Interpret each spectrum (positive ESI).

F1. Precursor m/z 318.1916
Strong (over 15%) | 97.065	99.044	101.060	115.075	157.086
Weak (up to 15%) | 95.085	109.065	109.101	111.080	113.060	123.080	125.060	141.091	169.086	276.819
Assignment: Fragments: 157.086 C8H13O3+, 115.075 C6H11O2+, 113.060 C6H9O2+, 101.060 C5H9O2+, 99.044 C5H7O2+, 97.065 C6H9O+. Likely formula C15H24O6 ([M+NH4]+, ion C15H28NO6+). Estimated probability 0.87. tR 11.8 min.
Ranked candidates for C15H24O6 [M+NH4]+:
CC=COC1C(C2COC(C)(C)O2)OC2OC(C)(C)OC21 0.11
none of these 0.89

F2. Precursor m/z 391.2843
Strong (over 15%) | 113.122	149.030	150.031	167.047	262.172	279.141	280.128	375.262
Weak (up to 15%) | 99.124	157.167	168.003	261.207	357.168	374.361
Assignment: Best ion formula, uncertain: C24H39O4+. A better scan would help confirm this. Much of the strong signal is not assigned to this ion. tR 12.0 min.

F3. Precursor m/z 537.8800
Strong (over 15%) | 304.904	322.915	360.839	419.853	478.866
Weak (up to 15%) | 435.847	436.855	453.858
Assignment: Likely inorganic or metal-containing ion. Estimated probability 0.80. tR 12.2 min.

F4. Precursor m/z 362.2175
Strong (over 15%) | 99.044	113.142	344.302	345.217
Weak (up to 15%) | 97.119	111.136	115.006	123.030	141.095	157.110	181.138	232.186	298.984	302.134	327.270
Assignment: Composition C17H32NO7+; not identified further. A better scan would help confirm this. tR 11.8 min.

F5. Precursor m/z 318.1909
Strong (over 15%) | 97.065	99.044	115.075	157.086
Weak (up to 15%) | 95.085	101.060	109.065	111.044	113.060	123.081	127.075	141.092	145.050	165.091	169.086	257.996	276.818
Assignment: Fragments: 115.075 C6H11O2+, 99.044 C5H7O2+, 97.065 C6H9O+. Likely formula C15H24O6 ([M+NH4]+, ion C15H28NO6+). Estimated probability 0.87. tR 12.2 min.
Ranked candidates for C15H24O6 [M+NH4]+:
CC=COC1C(C2COC(C)(C)O2)OC2OC(C)(C)OC21 0.11
none of these 0.89

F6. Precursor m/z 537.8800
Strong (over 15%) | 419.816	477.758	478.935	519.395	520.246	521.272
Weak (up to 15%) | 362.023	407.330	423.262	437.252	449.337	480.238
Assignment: Likely inorganic or metal-containing ion. A better scan would help confirm this. Estimated probability 0.78. tR 12.2 min.

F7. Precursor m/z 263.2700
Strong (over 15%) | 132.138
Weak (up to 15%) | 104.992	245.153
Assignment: Best ion formula, uncertain: C14H35N2O2+. Estimated probability 0.74. tR 11.9 min.

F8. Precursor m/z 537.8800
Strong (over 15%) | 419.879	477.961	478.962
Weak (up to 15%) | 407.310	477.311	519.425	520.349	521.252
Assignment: Likely inorganic or metal-containing ion. Estimated probability 0.80. tR 12.0 min.

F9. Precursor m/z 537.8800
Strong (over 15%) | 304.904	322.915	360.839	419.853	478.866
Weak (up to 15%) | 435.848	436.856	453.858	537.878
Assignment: Likely inorganic or metal-containing ion. Estimated probability 0.80. tR 12.4 min.

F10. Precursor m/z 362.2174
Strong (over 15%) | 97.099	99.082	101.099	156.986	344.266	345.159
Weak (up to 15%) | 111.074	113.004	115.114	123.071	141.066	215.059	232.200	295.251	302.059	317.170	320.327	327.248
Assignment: Composition C17H32NO7+; not identified further. A better scan would help confirm this. tR 12.4 min.

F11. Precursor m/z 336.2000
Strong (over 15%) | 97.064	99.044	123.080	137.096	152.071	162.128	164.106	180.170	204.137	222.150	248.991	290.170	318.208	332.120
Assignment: By mass alone: 162.128 C11H16N+, 152.071 C8H10NO2+, 137.096 C9H13O+, 99.044 C5H7O2+. tR 12.5 min.

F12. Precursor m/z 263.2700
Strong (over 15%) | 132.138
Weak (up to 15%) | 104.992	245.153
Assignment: Best ion formula, uncertain: C14H35N2O2+. Estimated probability 0.74. tR 12.3 min.

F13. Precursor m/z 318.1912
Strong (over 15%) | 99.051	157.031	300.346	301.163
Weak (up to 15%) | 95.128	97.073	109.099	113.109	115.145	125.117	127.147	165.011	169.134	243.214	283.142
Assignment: Best ion formula, uncertain: C15H28NO6+. A better scan would help confirm this. tR 12.0 min.

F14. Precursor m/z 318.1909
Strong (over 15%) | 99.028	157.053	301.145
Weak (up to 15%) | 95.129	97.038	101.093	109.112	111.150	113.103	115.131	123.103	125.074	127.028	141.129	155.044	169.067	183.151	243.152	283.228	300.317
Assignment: Composition C15H28NO6+; not identified further. A better scan would help confirm this. tR 12.2 min.

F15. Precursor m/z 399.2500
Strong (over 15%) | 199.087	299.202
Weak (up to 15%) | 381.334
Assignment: Composition C18H40O7P+; not identified further. A better scan would help confirm this. Much of the strong signal is not assigned to this ion. tR 12.3 min.

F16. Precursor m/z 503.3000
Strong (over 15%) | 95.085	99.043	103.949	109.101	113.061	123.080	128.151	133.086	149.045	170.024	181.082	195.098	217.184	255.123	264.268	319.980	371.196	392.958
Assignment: By mass alone: 133.086 C6H13O3+, 123.080 C8H11O+, 109.101 C8H13+, 95.085 C7H11+. tR 12.5 min.

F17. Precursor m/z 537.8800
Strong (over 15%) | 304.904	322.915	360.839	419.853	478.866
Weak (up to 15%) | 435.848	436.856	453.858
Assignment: Likely inorganic or metal-containing ion. Estimated probability 0.80. tR 12.0 min.

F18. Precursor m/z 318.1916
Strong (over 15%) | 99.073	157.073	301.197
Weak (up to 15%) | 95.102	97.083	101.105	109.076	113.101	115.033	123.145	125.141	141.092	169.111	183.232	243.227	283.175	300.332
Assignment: Best ion formula, uncertain: C15H28NO6+. A better scan would help confirm this. Much of the strong signal is not assigned to this ion. tR 11.8 min.

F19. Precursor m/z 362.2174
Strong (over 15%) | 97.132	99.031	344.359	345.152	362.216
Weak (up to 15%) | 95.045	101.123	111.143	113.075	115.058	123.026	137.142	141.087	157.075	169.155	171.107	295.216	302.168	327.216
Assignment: Best ion formula, uncertain: C17H32NO7+. A better scan would help confirm this. tR 12.0 min.

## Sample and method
Acquired on: LTQ Velos ETD
Run type: blank
Method: LC-MS/MS lipidomics, positive mode
Data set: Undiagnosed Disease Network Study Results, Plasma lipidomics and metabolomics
